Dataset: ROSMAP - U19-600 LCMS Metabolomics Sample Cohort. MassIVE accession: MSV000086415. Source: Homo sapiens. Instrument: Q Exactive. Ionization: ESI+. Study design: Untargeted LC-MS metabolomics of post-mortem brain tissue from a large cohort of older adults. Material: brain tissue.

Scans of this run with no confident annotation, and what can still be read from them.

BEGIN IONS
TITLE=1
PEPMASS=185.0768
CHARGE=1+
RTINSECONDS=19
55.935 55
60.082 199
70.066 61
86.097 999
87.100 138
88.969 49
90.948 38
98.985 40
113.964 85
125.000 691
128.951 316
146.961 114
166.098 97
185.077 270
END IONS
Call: The ion is C5H15NO4P+. Likely class: Organonitrogen compounds. The selected precursor is its M+1 isotope peak. Estimated probability 0.98.

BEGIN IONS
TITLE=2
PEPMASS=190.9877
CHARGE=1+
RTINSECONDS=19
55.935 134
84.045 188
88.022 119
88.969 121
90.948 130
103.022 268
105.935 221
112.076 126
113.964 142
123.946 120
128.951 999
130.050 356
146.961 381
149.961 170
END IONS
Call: Likely inorganic or metal-containing ion. A better scan would help confirm this. Estimated probability 0.78.

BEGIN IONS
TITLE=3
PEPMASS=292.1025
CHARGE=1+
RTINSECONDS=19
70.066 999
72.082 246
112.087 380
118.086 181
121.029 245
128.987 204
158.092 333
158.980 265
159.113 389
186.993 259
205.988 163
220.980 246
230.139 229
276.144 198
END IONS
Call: The ion is C11H18NO8+. A better scan would help confirm this.

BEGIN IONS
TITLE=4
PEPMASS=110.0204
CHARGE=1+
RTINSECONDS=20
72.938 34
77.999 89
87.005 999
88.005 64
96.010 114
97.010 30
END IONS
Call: Reads as magnesium adduct ion (MgC2H4N3O+). A better scan would help confirm this. Estimated probability 0.89.

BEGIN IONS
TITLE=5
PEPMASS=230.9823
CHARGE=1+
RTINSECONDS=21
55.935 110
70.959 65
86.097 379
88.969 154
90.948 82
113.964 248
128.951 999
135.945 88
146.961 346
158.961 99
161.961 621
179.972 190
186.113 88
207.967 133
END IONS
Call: Likely inorganic or metal-containing ion. Estimated probability 0.80.

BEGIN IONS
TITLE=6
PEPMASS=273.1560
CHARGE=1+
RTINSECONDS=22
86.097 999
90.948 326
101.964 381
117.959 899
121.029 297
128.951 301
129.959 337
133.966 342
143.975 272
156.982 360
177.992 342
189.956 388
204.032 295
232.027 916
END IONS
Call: The ion is C11H21N4O4+. A better scan would help confirm this. Much of the strong signal is not assigned to this ion.

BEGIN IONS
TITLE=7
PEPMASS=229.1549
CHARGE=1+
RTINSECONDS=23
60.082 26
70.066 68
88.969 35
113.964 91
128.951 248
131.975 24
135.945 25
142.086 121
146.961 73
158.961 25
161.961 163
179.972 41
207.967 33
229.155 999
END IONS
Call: The ion is C11H21N2O3+. A better scan would help confirm this.

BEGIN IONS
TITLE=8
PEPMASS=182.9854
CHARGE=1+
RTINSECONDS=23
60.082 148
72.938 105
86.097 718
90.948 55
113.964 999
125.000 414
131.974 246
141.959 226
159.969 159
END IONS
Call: Likely inorganic or metal-containing ion. Estimated probability 0.80.
